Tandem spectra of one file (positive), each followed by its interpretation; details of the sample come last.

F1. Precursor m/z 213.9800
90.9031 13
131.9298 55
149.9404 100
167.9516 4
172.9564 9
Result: Reads as inorganic or metal-containing ion. RT = 464 s

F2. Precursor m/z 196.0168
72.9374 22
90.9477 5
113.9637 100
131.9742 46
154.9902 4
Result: Reads as inorganic or metal-containing ion. RT = 432 s

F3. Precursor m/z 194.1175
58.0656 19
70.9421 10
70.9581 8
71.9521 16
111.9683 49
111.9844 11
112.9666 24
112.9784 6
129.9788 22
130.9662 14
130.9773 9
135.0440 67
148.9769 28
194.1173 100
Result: Likely formula C11H16NO2 ([M]+, ion C11H16NO2+). RT = 463 s

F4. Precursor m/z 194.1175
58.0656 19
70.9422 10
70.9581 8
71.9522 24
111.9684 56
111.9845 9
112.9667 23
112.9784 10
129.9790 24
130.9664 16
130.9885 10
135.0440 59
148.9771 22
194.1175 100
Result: Likely formula C11H16NO2 ([M]+, ion C11H16NO2+). Much of the strong signal is not assigned to this ion. RT = 432 s

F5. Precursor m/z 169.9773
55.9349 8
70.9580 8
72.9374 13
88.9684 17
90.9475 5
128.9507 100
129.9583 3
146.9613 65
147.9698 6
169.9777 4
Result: Reads as inorganic or metal-containing ion. RT = 461 s

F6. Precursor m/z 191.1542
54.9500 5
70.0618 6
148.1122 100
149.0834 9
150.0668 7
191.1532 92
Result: Likely formula C12H18N2 ([M+H]+, ion C12H19N2+). This scan alone may not settle the call. RT = 438 s.
Peak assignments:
  148.1122 = C10H14N+ (C2H5N lost)
  191.1532 = precursor

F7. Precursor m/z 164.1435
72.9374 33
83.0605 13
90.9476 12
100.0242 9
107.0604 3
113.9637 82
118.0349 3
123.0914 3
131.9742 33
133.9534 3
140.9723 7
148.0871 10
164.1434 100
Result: Reads as inorganic or metal-containing ion. RT = 436 s

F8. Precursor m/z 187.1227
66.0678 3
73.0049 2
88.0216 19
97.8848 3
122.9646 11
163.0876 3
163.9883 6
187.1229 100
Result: Tentative composition C12H15N2+. This scan alone may not settle the call. RT = 437 s

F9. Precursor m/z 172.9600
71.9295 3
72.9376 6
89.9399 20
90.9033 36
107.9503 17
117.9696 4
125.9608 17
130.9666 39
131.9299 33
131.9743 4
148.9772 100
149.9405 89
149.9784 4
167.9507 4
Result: Reads as inorganic or metal-containing ion. RT = 440 s

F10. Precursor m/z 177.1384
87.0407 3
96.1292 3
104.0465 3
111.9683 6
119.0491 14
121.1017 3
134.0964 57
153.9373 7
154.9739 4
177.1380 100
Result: Likely formula C11H16N2 ([M+H]+, ion C11H17N2+). This scan alone may not settle the call. RT = 457 s.
Peak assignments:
  121.1017 = C9H13+ (C2H4N2 lost)
  134.0964 = C9H12N+ (C2H5N lost)
  177.1380 = precursor
Ranked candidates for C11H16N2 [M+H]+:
  1-(3-Methylphenyl)piperazine, Cc1cccc(N2CCNCC2)c1 (20%)
  other (80%)

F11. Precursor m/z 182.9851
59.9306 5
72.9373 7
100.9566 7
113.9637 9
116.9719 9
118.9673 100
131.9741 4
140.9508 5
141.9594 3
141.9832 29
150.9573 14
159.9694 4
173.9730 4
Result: Reads as inorganic or metal-containing ion. RT = 451 s

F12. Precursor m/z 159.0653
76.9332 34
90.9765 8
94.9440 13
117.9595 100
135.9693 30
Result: Reads as inorganic or metal-containing ion. RT = 439 s

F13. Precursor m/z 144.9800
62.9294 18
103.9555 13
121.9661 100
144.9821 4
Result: Reads as inorganic or metal-containing ion. This scan alone may not settle the call. RT = 445 s

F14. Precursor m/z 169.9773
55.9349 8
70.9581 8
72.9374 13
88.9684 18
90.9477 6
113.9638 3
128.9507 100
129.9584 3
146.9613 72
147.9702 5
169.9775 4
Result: Reads as inorganic or metal-containing ion. RT = 437 s

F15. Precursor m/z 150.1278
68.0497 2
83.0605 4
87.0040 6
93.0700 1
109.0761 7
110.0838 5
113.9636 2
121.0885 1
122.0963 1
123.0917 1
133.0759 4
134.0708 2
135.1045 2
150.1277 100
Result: Tentative composition C10H16N+. RT = 461 s

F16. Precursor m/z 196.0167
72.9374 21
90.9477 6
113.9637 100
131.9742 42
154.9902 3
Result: Reads as inorganic or metal-containing ion. RT = 454 s

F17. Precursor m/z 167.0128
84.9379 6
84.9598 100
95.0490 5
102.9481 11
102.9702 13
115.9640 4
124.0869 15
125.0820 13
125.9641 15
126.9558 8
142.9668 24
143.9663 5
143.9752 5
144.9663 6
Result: Reads as inorganic or metal-containing ion. RT = 447 s

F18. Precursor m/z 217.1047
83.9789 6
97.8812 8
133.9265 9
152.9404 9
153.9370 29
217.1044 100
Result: Reads as inorganic or metal-containing ion. This scan alone may not settle the call. RT = 441 s

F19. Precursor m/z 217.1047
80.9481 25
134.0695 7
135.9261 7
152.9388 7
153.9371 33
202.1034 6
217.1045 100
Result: Reads as inorganic or metal-containing ion. RT = 463 s

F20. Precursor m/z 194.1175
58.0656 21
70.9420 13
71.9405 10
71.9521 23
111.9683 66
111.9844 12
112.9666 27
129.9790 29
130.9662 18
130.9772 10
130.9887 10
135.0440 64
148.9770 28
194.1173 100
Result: Likely formula C11H16NO2 ([M]+, ion C11H16NO2+). Much of the strong signal is not assigned to this ion. RT = 453 s

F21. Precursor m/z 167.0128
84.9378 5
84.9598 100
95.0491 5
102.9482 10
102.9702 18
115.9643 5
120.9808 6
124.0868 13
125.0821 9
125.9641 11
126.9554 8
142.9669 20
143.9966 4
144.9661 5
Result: Reads as inorganic or metal-containing ion. RT = 435 s

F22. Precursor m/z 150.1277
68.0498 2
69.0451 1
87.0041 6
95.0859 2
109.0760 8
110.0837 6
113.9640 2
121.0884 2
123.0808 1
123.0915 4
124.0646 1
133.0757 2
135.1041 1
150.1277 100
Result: Tentative composition C10H16N+. RT = 451 s

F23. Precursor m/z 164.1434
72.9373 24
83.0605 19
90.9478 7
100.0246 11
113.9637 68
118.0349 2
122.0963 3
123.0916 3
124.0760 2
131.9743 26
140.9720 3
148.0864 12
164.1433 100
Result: Reads as inorganic or metal-containing ion. This scan alone may not settle the call. RT = 456 s

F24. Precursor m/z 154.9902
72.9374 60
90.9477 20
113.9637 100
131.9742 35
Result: Reads as inorganic or metal-containing ion. RT = 455 s

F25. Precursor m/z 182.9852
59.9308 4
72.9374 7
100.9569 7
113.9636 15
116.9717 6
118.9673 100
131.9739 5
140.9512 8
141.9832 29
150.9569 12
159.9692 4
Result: Reads as inorganic or metal-containing ion. RT = 429 s

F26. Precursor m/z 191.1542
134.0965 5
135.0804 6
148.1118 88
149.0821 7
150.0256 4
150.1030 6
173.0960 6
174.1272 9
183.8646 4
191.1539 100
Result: Likely formula C12H18N2 ([M+H]+, ion C12H19N2+). RT = 464 s.
Peak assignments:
  134.0965 = C9H12N+ (C3H7N lost)
  148.1118 = C10H14N+ (C2H5N lost)
  174.1272 = C12H16N+ (NH3 lost)
  191.1539 = precursor

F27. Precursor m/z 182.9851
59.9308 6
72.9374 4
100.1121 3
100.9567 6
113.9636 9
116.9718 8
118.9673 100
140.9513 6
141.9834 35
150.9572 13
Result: Reads as inorganic or metal-containing ion. RT = 461 s

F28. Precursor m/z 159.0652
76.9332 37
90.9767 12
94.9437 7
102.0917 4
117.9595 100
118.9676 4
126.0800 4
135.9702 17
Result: Reads as inorganic or metal-containing ion. RT = 450 s

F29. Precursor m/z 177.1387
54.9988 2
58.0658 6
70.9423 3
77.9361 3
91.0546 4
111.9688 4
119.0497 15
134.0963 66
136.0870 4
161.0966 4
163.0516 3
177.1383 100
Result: Likely formula C11H16N2 ([M+H]+, ion C11H17N2+). RT = 436 s.
Peak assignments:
  58.0658 = C3H8N+
  91.0546 = C7H7+ (C4H10N2 lost)
  134.0963 = C9H12N+ (C2H5N lost)
  177.1383 = precursor
Ranked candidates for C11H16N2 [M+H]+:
  1-(3-Methylphenyl)piperazine, Cc1cccc(N2CCNCC2)c1 (20%)
  1-(4-methylphenyl)piperazine, Cc1ccc(N2CCNCC2)cc1 (5%)
  Ortho-Methylphenylpiperazine, Cc1ccccc1N1CCNCC1 (3%)
  1-methyl-3-phenylpiperazine, CN1CCNC(c2ccccc2)C1 (3%)
  other (69%)

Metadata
Species: Rattus
MS platform: Q Exactive
Study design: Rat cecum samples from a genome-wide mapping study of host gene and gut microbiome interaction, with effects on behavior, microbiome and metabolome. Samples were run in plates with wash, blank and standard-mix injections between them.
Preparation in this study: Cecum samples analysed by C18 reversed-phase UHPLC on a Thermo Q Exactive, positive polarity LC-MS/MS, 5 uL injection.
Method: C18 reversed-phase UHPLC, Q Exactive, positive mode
Material: cecum
Dataset: SEED - Rat Cecum
Keywords: SEED, CMI, rat, cecum
